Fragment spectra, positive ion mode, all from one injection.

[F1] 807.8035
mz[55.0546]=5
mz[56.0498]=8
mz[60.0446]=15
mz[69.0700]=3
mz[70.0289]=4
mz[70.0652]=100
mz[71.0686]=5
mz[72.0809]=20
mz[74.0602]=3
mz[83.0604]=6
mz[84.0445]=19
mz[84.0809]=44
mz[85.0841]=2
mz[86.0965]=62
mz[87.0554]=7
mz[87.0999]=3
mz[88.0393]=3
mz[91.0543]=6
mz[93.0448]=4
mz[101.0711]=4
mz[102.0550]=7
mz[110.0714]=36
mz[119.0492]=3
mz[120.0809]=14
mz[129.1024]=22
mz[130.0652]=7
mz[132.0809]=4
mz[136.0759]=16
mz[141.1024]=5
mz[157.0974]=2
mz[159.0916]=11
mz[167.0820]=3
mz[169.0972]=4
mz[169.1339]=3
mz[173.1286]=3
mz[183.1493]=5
By mass alone: 159.0916 C10H11N2+, 136.0759 C8H10NO+, 130.0652 C9H8N+, 129.1024 C6H13N2O+, 120.0809 C8H10N+, 110.0714 C5H8N3+, 102.0550 C4H8NO2+, 91.0543 C7H7+, 87.0554 C3H7N2O+, 86.0965 C5H12N+, 84.0809 C5H10N+, 84.0445 C4H6NO+, 83.0604 C4H7N2+, 72.0809 C4H10N+, 70.0652 C4H8N+, 60.0446 C2H6NO+, 56.0498 C3H6N+. Often a marker: 136.0759 (tyrosine immonium), 110.0714 (histidine immonium), 86.0965 (leucine or isoleucine immonium); isomers are possible. RT 291 s.

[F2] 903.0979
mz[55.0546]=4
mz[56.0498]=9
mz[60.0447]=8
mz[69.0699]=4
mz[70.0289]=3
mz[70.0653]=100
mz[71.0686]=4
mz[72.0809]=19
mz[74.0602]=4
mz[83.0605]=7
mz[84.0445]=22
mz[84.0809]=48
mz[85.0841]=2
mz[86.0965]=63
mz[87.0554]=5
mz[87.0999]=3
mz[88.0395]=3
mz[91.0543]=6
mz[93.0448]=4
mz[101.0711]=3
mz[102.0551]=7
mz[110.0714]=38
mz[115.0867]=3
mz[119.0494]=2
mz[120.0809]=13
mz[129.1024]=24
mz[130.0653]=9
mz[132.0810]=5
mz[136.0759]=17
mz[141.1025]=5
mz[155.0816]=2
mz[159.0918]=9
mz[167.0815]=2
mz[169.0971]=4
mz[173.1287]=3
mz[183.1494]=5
By mass alone: 159.0918 C10H11N2+, 141.1025 C7H13N2O+, 136.0759 C8H10NO+, 130.0653 C9H8N+, 129.1024 C6H13N2O+, 120.0809 C8H10N+, 110.0714 C5H8N3+, 102.0551 C4H8NO2+, 91.0543 C7H7+, 87.0554 C3H7N2O+, 86.0965 C5H12N+, 84.0809 C5H10N+, 84.0445 C4H6NO+, 83.0605 C4H7N2+, 72.0809 C4H10N+, 70.0653 C4H8N+, 60.0447 C2H6NO+, 56.0498 C3H6N+. Often a marker: 136.0759 (tyrosine immonium), 110.0714 (histidine immonium), 86.0965 (leucine or isoleucine immonium); isomers are possible. RT 294 s.

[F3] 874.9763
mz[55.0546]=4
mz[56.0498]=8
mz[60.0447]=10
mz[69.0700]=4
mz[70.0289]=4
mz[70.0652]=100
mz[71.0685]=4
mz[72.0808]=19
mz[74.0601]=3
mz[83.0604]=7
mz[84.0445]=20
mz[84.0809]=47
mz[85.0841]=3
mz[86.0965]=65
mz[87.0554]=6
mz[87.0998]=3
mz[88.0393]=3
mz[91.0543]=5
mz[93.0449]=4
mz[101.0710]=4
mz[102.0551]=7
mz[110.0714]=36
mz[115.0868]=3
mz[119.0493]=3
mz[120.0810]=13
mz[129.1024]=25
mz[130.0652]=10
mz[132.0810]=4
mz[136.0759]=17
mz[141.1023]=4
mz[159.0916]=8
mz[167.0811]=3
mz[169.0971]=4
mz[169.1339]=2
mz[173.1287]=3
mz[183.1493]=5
By mass alone: 159.0916 C10H11N2+, 136.0759 C8H10NO+, 130.0652 C9H8N+, 129.1024 C6H13N2O+, 120.0810 C8H10N+, 110.0714 C5H8N3+, 102.0551 C4H8NO2+, 91.0543 C7H7+, 87.0554 C3H7N2O+, 86.0965 C5H12N+, 84.0809 C5H10N+, 84.0445 C4H6NO+, 83.0604 C4H7N2+, 72.0808 C4H10N+, 70.0652 C4H8N+, 60.0447 C2H6NO+, 56.0498 C3H6N+. Often a marker: 136.0759 (tyrosine immonium), 110.0714 (histidine immonium), 86.0965 (leucine or isoleucine immonium); isomers are possible. RT 292 s.

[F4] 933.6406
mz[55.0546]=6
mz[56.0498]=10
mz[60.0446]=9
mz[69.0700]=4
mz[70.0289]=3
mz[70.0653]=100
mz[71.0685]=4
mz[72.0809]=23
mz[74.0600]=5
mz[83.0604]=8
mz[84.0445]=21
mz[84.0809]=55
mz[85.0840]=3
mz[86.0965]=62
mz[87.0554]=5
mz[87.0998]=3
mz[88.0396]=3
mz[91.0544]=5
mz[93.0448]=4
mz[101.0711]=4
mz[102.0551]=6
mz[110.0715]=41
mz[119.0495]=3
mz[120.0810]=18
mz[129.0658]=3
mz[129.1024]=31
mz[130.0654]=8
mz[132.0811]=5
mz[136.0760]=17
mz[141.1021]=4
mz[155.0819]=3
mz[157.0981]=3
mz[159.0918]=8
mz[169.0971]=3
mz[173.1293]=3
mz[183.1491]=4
By mass alone: 159.0918 C10H11N2+, 136.0760 C8H10NO+, 130.0654 C9H8N+, 129.1024 C6H13N2O+, 120.0810 C8H10N+, 110.0715 C5H8N3+, 102.0551 C4H8NO2+, 91.0544 C7H7+, 87.0554 C3H7N2O+, 86.0965 C5H12N+, 84.0809 C5H10N+, 84.0445 C4H6NO+, 83.0604 C4H7N2+, 74.0600 C3H8NO+, 72.0809 C4H10N+, 70.0653 C4H8N+, 60.0446 C2H6NO+, 56.0498 C3H6N+, 55.0546 C4H7+. Often a marker: 136.0760 (tyrosine immonium), 120.0810 (phenylalanine immonium), 110.0715 (histidine immonium); isomers are possible. RT 295 s.

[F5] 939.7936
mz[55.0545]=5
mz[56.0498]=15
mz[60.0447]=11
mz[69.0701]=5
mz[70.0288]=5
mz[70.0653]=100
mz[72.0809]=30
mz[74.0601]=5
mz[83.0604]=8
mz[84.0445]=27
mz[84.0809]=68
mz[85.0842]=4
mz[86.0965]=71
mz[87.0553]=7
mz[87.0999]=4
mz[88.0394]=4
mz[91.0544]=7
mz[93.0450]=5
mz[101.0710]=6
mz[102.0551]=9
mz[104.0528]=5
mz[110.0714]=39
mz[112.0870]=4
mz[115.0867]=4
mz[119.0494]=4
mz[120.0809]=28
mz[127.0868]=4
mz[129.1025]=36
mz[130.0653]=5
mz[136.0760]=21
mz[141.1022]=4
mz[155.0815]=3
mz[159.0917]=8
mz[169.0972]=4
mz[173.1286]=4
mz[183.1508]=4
By mass alone: 159.0917 C10H11N2+, 136.0760 C8H10NO+, 130.0653 C9H8N+, 129.1025 C6H13N2O+, 120.0809 C8H10N+, 110.0714 C5H8N3+, 102.0551 C4H8NO2+, 101.0710 C4H9N2O+, 93.0450 C5H5N2+, 91.0544 C7H7+, 87.0553 C3H7N2O+, 86.0965 C5H12N+, 84.0809 C5H10N+, 84.0445 C4H6NO+, 83.0604 C4H7N2+, 74.0601 C3H8NO+, 72.0809 C4H10N+, 70.0653 C4H8N+, 70.0288 C3H4NO+, 60.0447 C2H6NO+, 56.0498 C3H6N+, 55.0545 C4H7+. Often a marker: 136.0760 (tyrosine immonium), 120.0809 (phenylalanine immonium), 110.0714 (histidine immonium); isomers are possible. RT 291 s.

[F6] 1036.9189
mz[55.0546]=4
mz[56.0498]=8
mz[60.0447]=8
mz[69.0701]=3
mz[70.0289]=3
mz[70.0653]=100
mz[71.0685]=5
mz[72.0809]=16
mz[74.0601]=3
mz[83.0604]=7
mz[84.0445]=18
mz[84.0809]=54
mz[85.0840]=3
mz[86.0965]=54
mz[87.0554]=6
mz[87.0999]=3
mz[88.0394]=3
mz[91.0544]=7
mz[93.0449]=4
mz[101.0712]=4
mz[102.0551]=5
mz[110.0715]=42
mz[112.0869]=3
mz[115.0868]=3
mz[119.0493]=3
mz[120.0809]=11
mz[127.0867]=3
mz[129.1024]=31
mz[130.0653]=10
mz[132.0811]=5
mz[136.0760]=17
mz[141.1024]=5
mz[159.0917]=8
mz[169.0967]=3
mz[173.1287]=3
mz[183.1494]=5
By mass alone: 159.0917 C10H11N2+, 141.1024 C7H13N2O+, 136.0760 C8H10NO+, 130.0653 C9H8N+, 129.1024 C6H13N2O+, 120.0809 C8H10N+, 110.0715 C5H8N3+, 91.0544 C7H7+, 87.0554 C3H7N2O+, 86.0965 C5H12N+, 84.0809 C5H10N+, 84.0445 C4H6NO+, 83.0604 C4H7N2+, 72.0809 C4H10N+, 70.0653 C4H8N+, 60.0447 C2H6NO+, 56.0498 C3H6N+. Often a marker: 136.0760 (tyrosine immonium), 110.0715 (histidine immonium), 86.0965 (leucine or isoleucine immonium); isomers are possible. RT 290 s.

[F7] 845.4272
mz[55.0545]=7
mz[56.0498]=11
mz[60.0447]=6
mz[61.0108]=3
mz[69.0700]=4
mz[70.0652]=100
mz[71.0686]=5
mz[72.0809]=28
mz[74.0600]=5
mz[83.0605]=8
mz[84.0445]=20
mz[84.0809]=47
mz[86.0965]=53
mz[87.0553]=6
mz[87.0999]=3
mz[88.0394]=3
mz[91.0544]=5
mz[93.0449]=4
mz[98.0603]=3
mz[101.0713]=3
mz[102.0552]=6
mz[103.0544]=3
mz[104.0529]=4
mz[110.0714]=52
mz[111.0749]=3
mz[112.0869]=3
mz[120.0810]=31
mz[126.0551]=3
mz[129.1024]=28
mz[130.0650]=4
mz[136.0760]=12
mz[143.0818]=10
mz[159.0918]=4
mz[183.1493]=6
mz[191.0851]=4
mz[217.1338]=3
By mass alone: 143.0818 C6H11N2O2+, 136.0760 C8H10NO+, 129.1024 C6H13N2O+, 120.0810 C8H10N+, 110.0714 C5H8N3+, 102.0552 C4H8NO2+, 87.0553 C3H7N2O+, 86.0965 C5H12N+, 84.0809 C5H10N+, 84.0445 C4H6NO+, 83.0605 C4H7N2+, 74.0600 C3H8NO+, 72.0809 C4H10N+, 70.0652 C4H8N+, 60.0447 C2H6NO+, 56.0498 C3H6N+, 55.0545 C4H7+. Often a marker: 120.0810 (phenylalanine immonium), 110.0714 (histidine immonium), 86.0965 (leucine or isoleucine immonium); isomers are possible. RT 299 s.

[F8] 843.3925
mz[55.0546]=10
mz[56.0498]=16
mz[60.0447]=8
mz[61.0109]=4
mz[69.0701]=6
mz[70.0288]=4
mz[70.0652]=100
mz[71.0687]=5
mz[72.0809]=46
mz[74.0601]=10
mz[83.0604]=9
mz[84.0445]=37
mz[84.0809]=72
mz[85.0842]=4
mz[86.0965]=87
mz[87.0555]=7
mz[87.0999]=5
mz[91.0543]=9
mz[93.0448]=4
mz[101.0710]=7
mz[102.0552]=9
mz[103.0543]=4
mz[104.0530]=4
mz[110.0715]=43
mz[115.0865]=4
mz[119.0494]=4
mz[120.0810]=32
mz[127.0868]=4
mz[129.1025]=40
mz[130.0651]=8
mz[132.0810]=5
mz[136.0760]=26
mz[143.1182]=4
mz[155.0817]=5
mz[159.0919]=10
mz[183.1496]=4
By mass alone: 159.0919 C10H11N2+, 136.0760 C8H10NO+, 130.0651 C9H8N+, 129.1025 C6H13N2O+, 120.0810 C8H10N+, 110.0715 C5H8N3+, 102.0552 C4H8NO2+, 101.0710 C4H9N2O+, 91.0543 C7H7+, 87.0555 C3H7N2O+, 86.0965 C5H12N+, 84.0809 C5H10N+, 84.0445 C4H6NO+, 83.0604 C4H7N2+, 74.0601 C3H8NO+, 72.0809 C4H10N+, 70.0652 C4H8N+, 69.0701 C5H9+, 60.0447 C2H6NO+, 56.0498 C3H6N+, 55.0546 C4H7+. Often a marker: 136.0760 (tyrosine immonium), 120.0810 (phenylalanine immonium), 110.0715 (histidine immonium); isomers are possible. RT 299 s.

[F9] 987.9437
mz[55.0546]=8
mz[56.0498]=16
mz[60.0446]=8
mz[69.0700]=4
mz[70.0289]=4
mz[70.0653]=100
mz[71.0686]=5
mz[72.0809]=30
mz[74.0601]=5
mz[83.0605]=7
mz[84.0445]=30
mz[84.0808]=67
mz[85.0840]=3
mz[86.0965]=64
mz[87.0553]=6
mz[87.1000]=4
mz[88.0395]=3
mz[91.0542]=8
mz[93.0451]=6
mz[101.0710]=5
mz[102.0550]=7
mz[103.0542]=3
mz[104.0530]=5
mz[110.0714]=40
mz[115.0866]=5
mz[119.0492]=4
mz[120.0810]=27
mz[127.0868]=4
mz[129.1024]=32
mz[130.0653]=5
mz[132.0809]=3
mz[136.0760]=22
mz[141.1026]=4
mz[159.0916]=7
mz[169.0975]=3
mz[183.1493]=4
By mass alone: 159.0916 C10H11N2+, 136.0760 C8H10NO+, 130.0653 C9H8N+, 129.1024 C6H13N2O+, 120.0810 C8H10N+, 110.0714 C5H8N3+, 102.0550 C4H8NO2+, 101.0710 C4H9N2O+, 93.0451 C5H5N2+, 91.0542 C7H7+, 87.0553 C3H7N2O+, 86.0965 C5H12N+, 84.0808 C5H10N+, 84.0445 C4H6NO+, 83.0605 C4H7N2+, 74.0601 C3H8NO+, 72.0809 C4H10N+, 70.0653 C4H8N+, 60.0446 C2H6NO+, 56.0498 C3H6N+, 55.0546 C4H7+. Often a marker: 136.0760 (tyrosine immonium), 120.0810 (phenylalanine immonium), 110.0714 (histidine immonium); isomers are possible. RT 295 s.

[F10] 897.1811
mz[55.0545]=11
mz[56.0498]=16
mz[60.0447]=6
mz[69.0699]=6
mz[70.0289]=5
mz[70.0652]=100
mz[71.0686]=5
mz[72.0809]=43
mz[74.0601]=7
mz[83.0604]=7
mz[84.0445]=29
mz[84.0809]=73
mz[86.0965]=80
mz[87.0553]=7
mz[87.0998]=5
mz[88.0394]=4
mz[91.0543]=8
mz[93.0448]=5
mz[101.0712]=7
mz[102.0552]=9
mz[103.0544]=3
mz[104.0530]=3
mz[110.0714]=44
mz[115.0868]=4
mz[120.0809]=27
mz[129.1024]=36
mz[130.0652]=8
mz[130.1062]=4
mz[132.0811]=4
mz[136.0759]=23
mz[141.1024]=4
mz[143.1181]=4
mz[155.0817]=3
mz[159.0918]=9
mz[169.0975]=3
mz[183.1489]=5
By mass alone: 159.0918 C10H11N2+, 136.0759 C8H10NO+, 130.0652 C9H8N+, 129.1024 C6H13N2O+, 120.0809 C8H10N+, 110.0714 C5H8N3+, 102.0552 C4H8NO2+, 101.0712 C4H9N2O+, 91.0543 C7H7+, 87.0553 C3H7N2O+, 86.0965 C5H12N+, 84.0809 C5H10N+, 84.0445 C4H6NO+, 83.0604 C4H7N2+, 74.0601 C3H8NO+, 72.0809 C4H10N+, 70.0652 C4H8N+, 69.0699 C5H9+, 60.0447 C2H6NO+, 56.0498 C3H6N+, 55.0545 C4H7+. Often a marker: 136.0759 (tyrosine immonium), 120.0809 (phenylalanine immonium), 110.0714 (histidine immonium); isomers are possible. RT 297 s.

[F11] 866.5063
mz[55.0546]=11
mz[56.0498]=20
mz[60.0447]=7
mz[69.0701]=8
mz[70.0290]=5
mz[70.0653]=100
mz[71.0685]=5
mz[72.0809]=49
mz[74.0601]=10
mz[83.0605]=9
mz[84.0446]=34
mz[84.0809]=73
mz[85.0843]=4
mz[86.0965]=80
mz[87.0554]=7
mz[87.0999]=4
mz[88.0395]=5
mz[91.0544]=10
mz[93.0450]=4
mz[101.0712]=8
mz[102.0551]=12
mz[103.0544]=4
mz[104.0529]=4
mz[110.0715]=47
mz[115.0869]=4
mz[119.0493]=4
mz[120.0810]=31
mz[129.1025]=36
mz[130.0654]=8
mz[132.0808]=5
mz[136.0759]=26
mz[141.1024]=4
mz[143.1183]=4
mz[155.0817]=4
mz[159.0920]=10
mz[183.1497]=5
By mass alone: 159.0920 C10H11N2+, 136.0759 C8H10NO+, 132.0808 C9H10N+, 130.0654 C9H8N+, 129.1025 C6H13N2O+, 120.0810 C8H10N+, 110.0715 C5H8N3+, 102.0551 C4H8NO2+, 101.0712 C4H9N2O+, 91.0544 C7H7+, 88.0395 C3H6NO2+, 87.0554 C3H7N2O+, 86.0965 C5H12N+, 84.0809 C5H10N+, 84.0446 C4H6NO+, 83.0605 C4H7N2+, 74.0601 C3H8NO+, 72.0809 C4H10N+, 70.0653 C4H8N+, 70.0290 C3H4NO+, 69.0701 C5H9+, 60.0447 C2H6NO+, 56.0498 C3H6N+, 55.0546 C4H7+. Often a marker: 136.0759 (tyrosine immonium), 120.0810 (phenylalanine immonium), 110.0715 (histidine immonium); isomers are possible. RT 299 s.

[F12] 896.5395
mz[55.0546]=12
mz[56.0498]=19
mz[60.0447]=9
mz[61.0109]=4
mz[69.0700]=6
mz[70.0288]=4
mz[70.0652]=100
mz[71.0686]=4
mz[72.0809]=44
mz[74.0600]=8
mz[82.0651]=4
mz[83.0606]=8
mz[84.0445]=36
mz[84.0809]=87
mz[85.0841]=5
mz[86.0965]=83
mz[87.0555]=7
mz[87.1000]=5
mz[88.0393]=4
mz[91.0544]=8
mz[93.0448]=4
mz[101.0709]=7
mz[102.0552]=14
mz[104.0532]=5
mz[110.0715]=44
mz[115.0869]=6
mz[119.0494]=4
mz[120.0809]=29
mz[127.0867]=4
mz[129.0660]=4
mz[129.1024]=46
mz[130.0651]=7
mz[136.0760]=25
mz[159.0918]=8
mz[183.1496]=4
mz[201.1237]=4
By mass alone: 159.0918 C10H11N2+, 136.0760 C8H10NO+, 130.0651 C9H8N+, 129.1024 C6H13N2O+, 120.0809 C8H10N+, 115.0869 C5H11N2O+, 110.0715 C5H8N3+, 102.0552 C4H8NO2+, 101.0709 C4H9N2O+, 91.0544 C7H7+, 87.0555 C3H7N2O+, 86.0965 C5H12N+, 84.0809 C5H10N+, 84.0445 C4H6NO+, 83.0606 C4H7N2+, 74.0600 C3H8NO+, 72.0809 C4H10N+, 70.0652 C4H8N+, 69.0700 C5H9+, 60.0447 C2H6NO+, 56.0498 C3H6N+, 55.0546 C4H7+. Often a marker: 136.0760 (tyrosine immonium), 120.0809 (phenylalanine immonium), 110.0715 (histidine immonium); isomers are possible. RT 297 s.

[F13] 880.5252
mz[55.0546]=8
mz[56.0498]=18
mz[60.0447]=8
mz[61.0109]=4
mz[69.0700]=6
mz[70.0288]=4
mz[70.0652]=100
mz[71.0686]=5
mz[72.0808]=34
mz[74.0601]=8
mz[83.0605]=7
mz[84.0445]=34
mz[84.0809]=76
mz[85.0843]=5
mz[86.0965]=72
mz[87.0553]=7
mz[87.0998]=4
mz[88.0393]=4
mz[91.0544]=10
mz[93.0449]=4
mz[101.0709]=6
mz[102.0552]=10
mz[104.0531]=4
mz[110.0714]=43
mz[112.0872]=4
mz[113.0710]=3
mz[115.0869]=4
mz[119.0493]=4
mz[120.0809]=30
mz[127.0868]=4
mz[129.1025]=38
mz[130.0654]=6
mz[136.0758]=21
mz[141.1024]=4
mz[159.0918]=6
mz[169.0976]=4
By mass alone: 159.0918 C10H11N2+, 136.0758 C8H10NO+, 130.0654 C9H8N+, 129.1025 C6H13N2O+, 120.0809 C8H10N+, 110.0714 C5H8N3+, 102.0552 C4H8NO2+, 101.0709 C4H9N2O+, 91.0544 C7H7+, 87.0553 C3H7N2O+, 86.0965 C5H12N+, 84.0809 C5H10N+, 84.0445 C4H6NO+, 83.0605 C4H7N2+, 74.0601 C3H8NO+, 72.0808 C4H10N+, 70.0652 C4H8N+, 69.0700 C5H9+, 60.0447 C2H6NO+, 56.0498 C3H6N+, 55.0546 C4H7+. Often a marker: 136.0758 (tyrosine immonium), 120.0809 (phenylalanine immonium), 110.0714 (histidine immonium); isomers are possible. RT 294 s.

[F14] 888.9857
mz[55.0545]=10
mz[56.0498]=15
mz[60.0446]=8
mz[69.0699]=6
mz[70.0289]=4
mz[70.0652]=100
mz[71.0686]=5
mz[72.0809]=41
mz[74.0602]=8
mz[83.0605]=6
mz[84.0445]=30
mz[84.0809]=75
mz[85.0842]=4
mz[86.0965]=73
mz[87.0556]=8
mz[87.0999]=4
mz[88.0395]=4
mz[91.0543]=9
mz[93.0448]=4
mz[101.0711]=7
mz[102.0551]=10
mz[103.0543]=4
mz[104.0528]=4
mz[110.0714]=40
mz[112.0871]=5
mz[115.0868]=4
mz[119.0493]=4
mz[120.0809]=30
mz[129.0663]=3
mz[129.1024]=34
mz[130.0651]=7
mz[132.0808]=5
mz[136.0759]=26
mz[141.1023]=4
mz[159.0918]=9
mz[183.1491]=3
By mass alone: 159.0918 C10H11N2+, 136.0759 C8H10NO+, 130.0651 C9H8N+, 129.1024 C6H13N2O+, 120.0809 C8H10N+, 110.0714 C5H8N3+, 102.0551 C4H8NO2+, 101.0711 C4H9N2O+, 91.0543 C7H7+, 87.0556 C3H7N2O+, 86.0965 C5H12N+, 84.0809 C5H10N+, 84.0445 C4H6NO+, 83.0605 C4H7N2+, 74.0602 C3H8NO+, 72.0809 C4H10N+, 70.0652 C4H8N+, 69.0699 C5H9+, 60.0446 C2H6NO+, 56.0498 C3H6N+, 55.0545 C4H7+. Often a marker: 136.0759 (tyrosine immonium), 120.0809 (phenylalanine immonium), 110.0714 (histidine immonium); isomers are possible. RT 300 s.

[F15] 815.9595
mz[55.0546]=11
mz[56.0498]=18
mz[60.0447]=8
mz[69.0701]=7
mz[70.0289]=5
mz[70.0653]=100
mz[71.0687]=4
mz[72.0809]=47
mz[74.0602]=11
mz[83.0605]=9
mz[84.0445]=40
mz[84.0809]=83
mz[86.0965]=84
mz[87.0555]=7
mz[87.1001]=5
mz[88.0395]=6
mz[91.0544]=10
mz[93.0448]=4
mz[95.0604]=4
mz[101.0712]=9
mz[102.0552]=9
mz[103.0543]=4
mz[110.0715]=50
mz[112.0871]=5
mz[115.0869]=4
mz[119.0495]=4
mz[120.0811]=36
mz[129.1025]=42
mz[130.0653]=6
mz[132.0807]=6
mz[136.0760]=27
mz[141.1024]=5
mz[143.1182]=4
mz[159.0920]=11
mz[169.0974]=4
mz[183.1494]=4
By mass alone: 159.0920 C10H11N2+, 136.0760 C8H10NO+, 132.0807 C9H10N+, 130.0653 C9H8N+, 129.1025 C6H13N2O+, 120.0811 C8H10N+, 110.0715 C5H8N3+, 102.0552 C4H8NO2+, 101.0712 C4H9N2O+, 91.0544 C7H7+, 88.0395 C3H6NO2+, 87.0555 C3H7N2O+, 86.0965 C5H12N+, 84.0809 C5H10N+, 84.0445 C4H6NO+, 83.0605 C4H7N2+, 74.0602 C3H8NO+, 72.0809 C4H10N+, 70.0653 C4H8N+, 70.0289 C3H4NO+, 69.0701 C5H9+, 60.0447 C2H6NO+, 56.0498 C3H6N+, 55.0546 C4H7+. Often a marker: 136.0760 (tyrosine immonium), 120.0811 (phenylalanine immonium), 110.0715 (histidine immonium); isomers are possible. RT 298 s.

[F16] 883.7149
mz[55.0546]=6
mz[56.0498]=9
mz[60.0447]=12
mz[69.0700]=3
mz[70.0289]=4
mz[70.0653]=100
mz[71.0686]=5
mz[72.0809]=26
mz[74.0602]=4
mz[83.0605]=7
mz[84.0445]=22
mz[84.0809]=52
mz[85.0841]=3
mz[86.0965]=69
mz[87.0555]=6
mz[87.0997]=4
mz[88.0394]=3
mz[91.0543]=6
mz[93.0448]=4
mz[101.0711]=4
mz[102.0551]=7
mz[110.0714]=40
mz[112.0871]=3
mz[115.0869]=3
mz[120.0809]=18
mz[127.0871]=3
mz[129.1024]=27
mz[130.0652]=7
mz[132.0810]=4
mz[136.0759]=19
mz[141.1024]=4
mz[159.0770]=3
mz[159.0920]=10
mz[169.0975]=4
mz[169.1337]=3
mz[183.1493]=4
By mass alone: 159.0920 C10H11N2+, 136.0759 C8H10NO+, 130.0652 C9H8N+, 129.1024 C6H13N2O+, 120.0809 C8H10N+, 110.0714 C5H8N3+, 102.0551 C4H8NO2+, 91.0543 C7H7+, 87.0555 C3H7N2O+, 86.0965 C5H12N+, 84.0809 C5H10N+, 84.0445 C4H6NO+, 83.0605 C4H7N2+, 72.0809 C4H10N+, 70.0653 C4H8N+, 60.0447 C2H6NO+, 56.0498 C3H6N+, 55.0546 C4H7+. Often a marker: 136.0759 (tyrosine immonium), 120.0809 (phenylalanine immonium), 110.0714 (histidine immonium); isomers are possible. RT 300 s.

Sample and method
Source: Mus musculus
Mass spectrometer: Q Exactive
Dataset: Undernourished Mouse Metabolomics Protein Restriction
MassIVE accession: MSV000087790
